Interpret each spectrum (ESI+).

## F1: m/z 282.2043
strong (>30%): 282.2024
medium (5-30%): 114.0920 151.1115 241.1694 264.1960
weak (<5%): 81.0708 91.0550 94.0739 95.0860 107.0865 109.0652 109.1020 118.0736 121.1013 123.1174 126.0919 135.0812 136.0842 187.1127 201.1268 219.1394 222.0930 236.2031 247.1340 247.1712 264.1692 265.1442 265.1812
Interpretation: Fragments with one fitting formula: 114.0920 C6H12NO+, 81.0708 C6H9+. tR 289 s.

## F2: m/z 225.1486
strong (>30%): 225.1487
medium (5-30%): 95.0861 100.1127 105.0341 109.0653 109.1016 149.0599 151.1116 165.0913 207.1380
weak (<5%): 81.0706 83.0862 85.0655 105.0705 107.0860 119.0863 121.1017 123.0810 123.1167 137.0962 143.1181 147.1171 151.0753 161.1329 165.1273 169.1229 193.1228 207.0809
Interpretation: Likely formula C13H20O3 ([M+H]+, ion C13H21O3+). tR 292 s.
Peaks:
  81.0706 C6H9+
  83.0862 C6H11+
  85.0655 C5H9O+
  95.0861 C7H11+
  105.0341 C7H5O+
  105.0705 C8H9+
  107.0860 C8H11+
  109.0653 C7H9O+
  109.1016 C8H13+
  119.0863 C9H11+
  121.1017 C9H13+
  123.0810 C8H11O+
  123.1167 C9H15+
  137.0962 C9H13O+ (C4H8O2 lost)
  147.1171 C11H15+ (C2H6O3 lost)
  151.0753 C9H11O2+ (C4H10O lost)
  151.1116 C10H15O+ (C3H6O2 lost)
  161.1329 C12H17+ (CH2O2 + H2O lost)
  165.0913 C10H13O2+ (C3H8O lost)
  165.1273 C11H17O+ (C2H4O2 lost)
  169.1229 C10H17O2+ (C3H4O lost)
  193.1228 C12H17O2+ (CH4O lost)
  207.1380 C13H19O2+ (H2O lost)
  225.1487 C13H21O3+ precursor

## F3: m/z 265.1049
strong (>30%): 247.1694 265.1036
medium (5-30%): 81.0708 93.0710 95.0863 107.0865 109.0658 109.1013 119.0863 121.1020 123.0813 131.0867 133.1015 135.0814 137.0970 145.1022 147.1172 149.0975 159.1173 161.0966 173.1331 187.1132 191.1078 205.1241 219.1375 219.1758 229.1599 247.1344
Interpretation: Fragments with one fitting formula: 137.0970 C9H13O+, 135.0814 C9H11O+, 133.1015 C10H13+, 123.0813 C8H11O+, 121.1020 C9H13+, 119.0863 C9H11+, 109.1013 C8H13+, 109.0658 C7H9O+, 107.0865 C8H11+, 95.0863 C7H11+, 93.0710 C7H9+, 81.0708 C6H9+. tR 292 s.

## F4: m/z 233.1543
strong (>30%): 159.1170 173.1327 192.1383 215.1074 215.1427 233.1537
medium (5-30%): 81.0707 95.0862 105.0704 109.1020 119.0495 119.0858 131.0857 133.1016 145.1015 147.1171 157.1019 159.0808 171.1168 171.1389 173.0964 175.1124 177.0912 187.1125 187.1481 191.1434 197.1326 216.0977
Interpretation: The ion is C15H21O2+. tR 293 s.
Peaks:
  81.0707 C6H9+
  95.0862 C7H11+
  105.0704 C8H9+
  109.1020 C8H13+
  119.0495 C8H7O+
  119.0858 C9H11+
  131.0857 C10H11+
  133.1016 C10H13+
  145.1015 C11H13+ (C4H8O2 lost)
  147.1171 C11H15+ (C4H6O2 lost)
  157.1019 C12H13+ (C3H8O2 lost)
  159.0808 C11H11O+ (C4H10O lost)
  159.1170 C12H15+ (C3H6O2 lost)
  171.1168 C13H15+ (C2H6O2 lost)
  173.0964 C12H13O+ (C3H8O lost)
  173.1327 C13H17+ (C2H4O2 lost)
  175.1124 C12H15O+ (C3H6O lost)
  177.0912 C11H13O2+ (C4H8 lost)
  187.1125 C13H15O+ (C2H6O lost)
  187.1481 C14H19+ (CH2O2 lost)
  191.1434 C13H19O+ (C2H2O lost)
  197.1326 C15H17+ (2 H2O lost)
  233.1537 C15H21O2+ precursor

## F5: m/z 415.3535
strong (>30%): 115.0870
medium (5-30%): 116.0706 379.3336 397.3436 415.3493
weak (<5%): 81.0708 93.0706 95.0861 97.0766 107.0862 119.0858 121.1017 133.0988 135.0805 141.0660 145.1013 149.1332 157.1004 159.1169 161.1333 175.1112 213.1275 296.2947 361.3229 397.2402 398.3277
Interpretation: Likely formula C23H46N2O4 ([M+H]+, ion C23H47N2O4+). tR 294 s.
Peaks:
  115.0870 C5H11N2O+
  116.0706 C5H10NO2+
  119.0858 C9H11+
  379.3336 C23H43N2O2+ (2 H2O lost)
  397.3436 C23H45N2O3+ (H2O lost)
Possible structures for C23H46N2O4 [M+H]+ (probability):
  11% 3-hydroxyoctadecanoyl ornithine, CCCCCCCCCCCCCCCC(O)CC(=O)NC(CCCN)C(=O)O
  89% something else

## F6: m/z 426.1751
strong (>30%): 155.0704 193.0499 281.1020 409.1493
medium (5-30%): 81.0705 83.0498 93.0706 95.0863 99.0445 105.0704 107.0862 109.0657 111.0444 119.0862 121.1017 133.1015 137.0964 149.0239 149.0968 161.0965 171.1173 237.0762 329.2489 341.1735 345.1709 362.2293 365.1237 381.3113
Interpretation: Likely formula C20H24O9 ([M+NH4]+, ion C20H28NO9+). tR 295 s.
Peaks:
  81.0705 C6H9+
  83.0498 C5H7O+
  93.0706 C7H9+
  95.0863 C7H11+
  99.0445 C5H7O2+
  105.0704 C8H9+
  107.0862 C8H11+
  109.0657 C7H9O+
  111.0444 C6H7O2+
  119.0862 C9H11+
  121.1017 C9H13+
  133.1015 C10H13+
  137.0964 C9H13O+
  149.0239 C8H5O3+
  149.0968 C10H13O+
  155.0704 C8H11O3+
  161.0965 C11H13O+
  171.1173 C13H15+
  193.0499 C10H9O4+
  237.0762 C12H13O5+
  281.1020 C14H17O6+
  365.1237 C18H21O8+ (C2H7NO lost)
  409.1493 C20H25O9+ (NH3 lost)
Possible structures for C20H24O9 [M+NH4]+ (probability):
  10% O=C1CCCCC(=O)OCCOC(=O)c2cccc(c2)C(=O)OCCOCCO1
  5% O=C1CCCCC(=O)OCCOC(=O)c2ccccc2C(=O)OCCOCCO1
  85% something else

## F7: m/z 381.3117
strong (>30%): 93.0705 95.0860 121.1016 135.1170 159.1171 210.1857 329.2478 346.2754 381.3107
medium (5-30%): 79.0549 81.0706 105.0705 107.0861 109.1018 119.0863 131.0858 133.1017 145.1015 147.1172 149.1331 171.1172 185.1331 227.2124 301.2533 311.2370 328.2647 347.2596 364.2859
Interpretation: Tentative composition C22H41N2O3+. This scan alone may not settle the call. tR 300 s.
Peaks:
  79.0549 C6H7+
  81.0706 C6H9+
  93.0705 C7H9+
  95.0860 C7H11+
  105.0705 C8H9+
  107.0861 C8H11+
  109.1018 C8H13+
  119.0863 C9H11+
  121.1016 C9H13+
  131.0858 C10H11+
  133.1017 C10H13+
  135.1170 C10H15+
  145.1015 C11H13+
  147.1172 C11H15+
  149.1331 C11H17+
  159.1171 C12H15+
  171.1172 C13H15+
  185.1331 C14H17+
  210.1857 C13H24NO+
  227.2124 C13H27N2O+
  301.2533 C21H33O+ (CH8N2O2 lost)
  328.2647 C22H34NO+ (2 H2O + NH3 lost)
  346.2754 C22H36NO2+ (H2O + NH3 lost)
  364.2859 C22H38NO3+ (NH3 lost)
  381.3107 C22H41N2O3+ precursor

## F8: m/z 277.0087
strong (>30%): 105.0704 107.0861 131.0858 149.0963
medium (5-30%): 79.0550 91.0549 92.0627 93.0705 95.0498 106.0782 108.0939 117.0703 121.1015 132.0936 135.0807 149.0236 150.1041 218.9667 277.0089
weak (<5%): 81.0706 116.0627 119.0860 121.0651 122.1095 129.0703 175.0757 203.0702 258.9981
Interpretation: No confident match or formula. tR 306 s.

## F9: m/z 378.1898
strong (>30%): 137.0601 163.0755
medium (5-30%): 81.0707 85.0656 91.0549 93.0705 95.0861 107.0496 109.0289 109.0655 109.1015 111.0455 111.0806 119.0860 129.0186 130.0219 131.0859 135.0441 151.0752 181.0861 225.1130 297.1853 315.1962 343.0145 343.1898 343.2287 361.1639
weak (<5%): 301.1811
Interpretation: Tentatively Dibenzo-18-crown-6, c1ccc2c(c1)OCCOCCOc1ccccc1OCCOCCO2 (C20H24O6, [M+NH4]+). Class: Organooxygen compounds. tR 306 s.
Peaks:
  81.0707 C6H9+
  85.0656 C5H9O+
  91.0549 C7H7+
  93.0705 C7H9+
  95.0861 C7H11+
  107.0496 C7H7O+
  109.0289 C6H5O2+
  109.0655 C7H9O+
  109.1015 C8H13+
  111.0806 C7H11O+
  119.0860 C9H11+
  129.0186 C5H5O4+
  131.0859 C10H11+
  135.0441 C8H7O2+
  137.0601 C8H9O2+
  151.0752 C9H11O2+
  163.0755 C10H11O2+
  181.0861 C10H13O3+
  225.1130 C12H17O4+
  301.1811 C19H25O3+ (CH3NO3 lost)
Possible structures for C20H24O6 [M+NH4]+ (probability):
  65% Dibenzo-18-crown-6, c1ccc2c(c1)OCCOCCOc1ccccc1OCCOCCO2
  7% c1ccc2c(c1)OCCOCCOCCOc1ccccc1OCCO2
  28% something else

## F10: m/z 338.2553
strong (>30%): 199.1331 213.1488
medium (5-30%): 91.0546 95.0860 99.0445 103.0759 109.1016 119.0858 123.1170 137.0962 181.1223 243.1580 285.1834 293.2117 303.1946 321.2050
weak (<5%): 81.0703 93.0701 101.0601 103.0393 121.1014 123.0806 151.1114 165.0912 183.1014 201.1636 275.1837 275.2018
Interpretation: Likely formula C16H32O6 ([M+NH4]+, ion C16H36NO6+). Some main peaks are unassigned, so the spectrum may be mixed. tR 308 s.

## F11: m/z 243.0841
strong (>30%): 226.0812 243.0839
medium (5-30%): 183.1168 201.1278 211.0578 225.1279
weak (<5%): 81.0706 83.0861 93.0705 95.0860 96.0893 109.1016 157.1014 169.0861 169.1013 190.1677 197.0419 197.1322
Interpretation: Likely formula C15H14OS ([M+H]+, ion C15H15OS+). tR 309 s.
Peaks:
  95.0860 C7H11+
  183.1168 C14H15+ (COS lost)
  211.0578 C14H11S+ (CH4O lost)
  226.0812 C15H14S+•
  243.0839 C15H15OS+ precursor
Possible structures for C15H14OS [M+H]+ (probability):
  10% 9,9-dimethylthioxanthene 10-oxide, CC1(C)c2ccccc2S(=O)c2ccccc21
  7% 2,7-dimethyl-9H-thioxanthene 10-oxide, Cc1ccc2c(c1)Cc1cc(C)ccc1S2=O
  4% 2-ethyl-8-methyldibenzothiophene 5-oxide, CCc1ccc2c(c1)-c1cc(C)ccc1S2=O
  4% 1,2-dimethyl-9H-thioxanthene 10-oxide, Cc1ccc2c(c1C)Cc1ccccc1S2=O
  75% something else

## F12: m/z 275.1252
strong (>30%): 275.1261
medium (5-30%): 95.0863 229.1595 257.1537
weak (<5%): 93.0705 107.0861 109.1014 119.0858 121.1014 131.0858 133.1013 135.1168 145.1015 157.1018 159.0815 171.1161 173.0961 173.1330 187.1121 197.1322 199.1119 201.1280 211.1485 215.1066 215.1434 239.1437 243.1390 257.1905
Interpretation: Likely formula C14H20O4 ([M+Na]+, ion C14H20NaO4+). tR 313 s.
Peaks:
  93.0705 C7H9+
  95.0863 C7H11+
  107.0861 C8H11+
  109.1014 C8H13+
  119.0858 C9H11+
  121.1014 C9H13+
  131.0858 C10H11+
  133.1013 C10H13+
  135.1168 C10H15+
  145.1015 C11H13+
  157.1018 C12H13+
  159.0815 C11H11O+
  173.0961 C12H13O+
  173.1330 C13H17+
  187.1121 C13H15O+ (CH5NaO3 lost)
  199.1119 C14H15O+ (H5NaO3 lost)
  201.1280 C14H17O+ (H3NaO3 lost)
  215.1066 C14H15O2+ (H5NaO2 lost)
  275.1261 C14H20NaO4+ precursor

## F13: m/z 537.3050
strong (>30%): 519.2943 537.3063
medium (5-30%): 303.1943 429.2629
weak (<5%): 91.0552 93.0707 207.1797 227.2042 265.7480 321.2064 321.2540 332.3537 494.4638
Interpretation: Fragments with one fitting formula: 93.0707 C7H9+, 91.0552 C7H7+. Formula candidates: C28H42N4NaO5+ (69% of fragment height). tR 316 s.

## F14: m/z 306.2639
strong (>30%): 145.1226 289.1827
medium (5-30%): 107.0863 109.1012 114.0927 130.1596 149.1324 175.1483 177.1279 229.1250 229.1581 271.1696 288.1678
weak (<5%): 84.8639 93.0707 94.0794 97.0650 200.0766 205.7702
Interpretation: Tentative composition C16H36NO4+. tR 318 s.
Peaks:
  93.0707 C7H9+
  97.0650 C6H9O+
  107.0863 C8H11+
  109.1012 C8H13+
  114.0927 C6H12NO+
  130.1596 C8H20N+
  145.1226 C8H17O2+
  149.1324 C11H17+
  175.1483 C13H19+

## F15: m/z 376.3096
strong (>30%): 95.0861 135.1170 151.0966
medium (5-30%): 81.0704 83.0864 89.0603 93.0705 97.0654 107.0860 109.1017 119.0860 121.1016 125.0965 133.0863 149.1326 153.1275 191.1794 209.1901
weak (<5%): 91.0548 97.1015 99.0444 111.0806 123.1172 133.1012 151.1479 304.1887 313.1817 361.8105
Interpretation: Fragments with one fitting formula: 149.1326 C11H17+, 135.1170 C10H15+, 133.0863 C6H13O3+, 125.0965 C8H13O+, 121.1016 C9H13+, 119.0860 C9H11+, 109.1017 C8H13+, 107.0860 C8H11+, 97.0654 C6H9O+, 95.0861 C7H11+, 93.0705 C7H9+, 89.0603 C4H9O2+, 83.0864 C6H11+, 81.0704 C6H9+. Commonly read as 89.0603 (polyethylene glycol unit), though other structures fit. tR 321 s.

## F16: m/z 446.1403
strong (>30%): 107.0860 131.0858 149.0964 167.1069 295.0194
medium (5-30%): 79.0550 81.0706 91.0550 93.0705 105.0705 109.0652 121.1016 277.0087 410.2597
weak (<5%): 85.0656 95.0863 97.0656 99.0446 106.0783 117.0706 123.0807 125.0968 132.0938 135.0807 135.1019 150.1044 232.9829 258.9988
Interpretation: Fragments with one fitting formula: 131.0858 C10H11+, 121.1016 C9H13+, 109.0652 C7H9O+, 107.0860 C8H11+, 105.0705 C8H9+, 93.0705 C7H9+, 91.0550 C7H7+, 81.0706 C6H9+, 79.0550 C6H7+. Formula candidates: C17H24N3O11+ (91% of fragment height). tR 323 s.

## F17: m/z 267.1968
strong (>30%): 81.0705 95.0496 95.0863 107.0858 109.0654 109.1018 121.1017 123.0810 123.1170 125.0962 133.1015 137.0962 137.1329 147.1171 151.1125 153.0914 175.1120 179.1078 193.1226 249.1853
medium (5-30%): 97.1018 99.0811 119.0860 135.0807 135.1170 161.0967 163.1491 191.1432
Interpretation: Tentative composition C16H27O3+. tR 332 s.
Peaks:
  81.0705 C6H9+
  95.0496 C6H7O+
  95.0863 C7H11+
  97.1018 C7H13+
  99.0811 C6H11O+
  107.0858 C8H11+
  109.0654 C7H9O+
  109.1018 C8H13+
  119.0860 C9H11+
  121.1017 C9H13+
  123.0810 C8H11O+
  123.1170 C9H15+
  125.0962 C8H13O+
  133.1015 C10H13+
  135.0807 C9H11O+
  135.1170 C10H15+
  137.0962 C9H13O+
  137.1329 C10H17+
  147.1171 C11H15+
  151.1125 C10H15O+
  153.0914 C9H13O2+
  163.1491 C12H19+
  179.1078 C11H15O2+ (C5H12O lost)
  191.1432 C13H19O+ (C3H8O2 lost)
  193.1226 C12H17O2+ (C4H10O lost)
  249.1853 C16H25O2+ (H2O lost)

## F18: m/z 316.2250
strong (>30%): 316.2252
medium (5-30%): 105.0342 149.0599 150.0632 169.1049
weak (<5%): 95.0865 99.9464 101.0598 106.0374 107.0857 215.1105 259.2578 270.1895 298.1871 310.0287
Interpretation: The ion is C18H31NNaO2+. Another ion of the same compound would help confirm this. tR 337 s.

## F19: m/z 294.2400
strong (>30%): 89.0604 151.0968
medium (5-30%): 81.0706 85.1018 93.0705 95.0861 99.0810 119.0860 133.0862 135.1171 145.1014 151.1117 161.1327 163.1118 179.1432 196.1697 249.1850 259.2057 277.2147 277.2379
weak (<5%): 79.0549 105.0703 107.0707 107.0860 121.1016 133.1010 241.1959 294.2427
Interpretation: Tentative composition C18H32NO2+. tR 339 s.
Peaks:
  79.0549 C6H7+
  81.0706 C6H9+
  85.1018 C6H13+
  93.0705 C7H9+
  95.0861 C7H11+
  99.0810 C6H11O+
  105.0703 C8H9+
  107.0860 C8H11+
  119.0860 C9H11+
  133.1010 C10H13+
  135.1171 C10H15+
  145.1014 C11H13+
  151.1117 C10H15O+
  161.1327 C12H17+
  163.1118 C11H15O+
  179.1432 C12H19O+
  196.1697 C12H22NO+ (C6H10O lost)
  249.1850 C16H25O2+ (C2H7N lost)
  259.2057 C18H27O+ (H2O + NH3 lost)
  294.2427 C18H32NO2+ precursor

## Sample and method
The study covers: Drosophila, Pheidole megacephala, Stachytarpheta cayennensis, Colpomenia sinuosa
Mass spectrometer: Q Exactive
Sample metadata: method: C18 reverse phase, positive mode, Q Exactive; material: seawater dissolved organic matter; extract: methanol (100%); latitude and longitude as deposited: 21.64 N, 158.07 W
Study: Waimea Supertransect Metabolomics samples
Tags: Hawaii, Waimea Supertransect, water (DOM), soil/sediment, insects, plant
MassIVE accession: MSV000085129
